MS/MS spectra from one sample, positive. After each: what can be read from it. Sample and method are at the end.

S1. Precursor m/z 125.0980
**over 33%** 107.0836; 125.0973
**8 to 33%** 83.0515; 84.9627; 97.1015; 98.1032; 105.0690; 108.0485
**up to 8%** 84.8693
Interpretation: Neutral losses: CO to 97.1015, C3H6 to 83.0515. Low-mass fragments fit 97.1015 C7H13+. Retention 3.1 min.

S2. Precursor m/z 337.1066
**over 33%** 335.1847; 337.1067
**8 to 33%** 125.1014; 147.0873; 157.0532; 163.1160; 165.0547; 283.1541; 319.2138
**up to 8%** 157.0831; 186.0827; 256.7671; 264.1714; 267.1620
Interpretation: Unknown. Retention 3.2 min.

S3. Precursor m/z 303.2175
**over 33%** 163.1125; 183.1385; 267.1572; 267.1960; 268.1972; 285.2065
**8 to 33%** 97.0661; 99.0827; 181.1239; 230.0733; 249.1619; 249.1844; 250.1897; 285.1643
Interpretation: Ion formula probably C16H31O5+. Much of the strong signal is not assigned to this ion. Retention 3.2 min.

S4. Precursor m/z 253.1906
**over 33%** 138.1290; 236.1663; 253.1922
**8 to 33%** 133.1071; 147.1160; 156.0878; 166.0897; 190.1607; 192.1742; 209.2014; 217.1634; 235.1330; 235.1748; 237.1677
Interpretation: Low-mass fragments fit 147.1160 C11H15+. Retention 3.4 min.

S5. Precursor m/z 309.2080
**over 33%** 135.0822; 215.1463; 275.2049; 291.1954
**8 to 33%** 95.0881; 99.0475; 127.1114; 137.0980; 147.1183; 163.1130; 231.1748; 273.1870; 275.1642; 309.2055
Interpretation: Ion formula probably C18H29O4+. This scan alone may not settle the call. Retention 3.6 min.

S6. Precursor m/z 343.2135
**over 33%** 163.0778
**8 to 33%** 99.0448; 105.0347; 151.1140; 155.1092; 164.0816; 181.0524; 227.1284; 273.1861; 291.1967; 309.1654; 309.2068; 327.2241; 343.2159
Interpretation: No annotation. Retention 3.6 min.

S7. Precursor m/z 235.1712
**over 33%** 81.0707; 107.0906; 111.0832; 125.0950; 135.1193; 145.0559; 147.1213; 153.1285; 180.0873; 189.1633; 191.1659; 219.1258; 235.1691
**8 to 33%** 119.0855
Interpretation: Ion formula probably C15H23O2+. This scan alone may not settle the call. Much of the strong signal is not assigned to this ion. Retention 3.9 min.

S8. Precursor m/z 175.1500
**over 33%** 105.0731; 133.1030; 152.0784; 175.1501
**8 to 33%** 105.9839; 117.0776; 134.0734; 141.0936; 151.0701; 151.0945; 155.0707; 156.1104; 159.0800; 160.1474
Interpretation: Neutral losses: C3H6 to 133.1030. Retention 3.9 min.

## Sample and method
Species: Homo sapiens
Acquired on: maXis
Preparation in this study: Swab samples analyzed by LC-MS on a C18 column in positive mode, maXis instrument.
Material: skin swab, nose
Method: C18 column, positive mode, maXis
Dataset: Surferbiome London
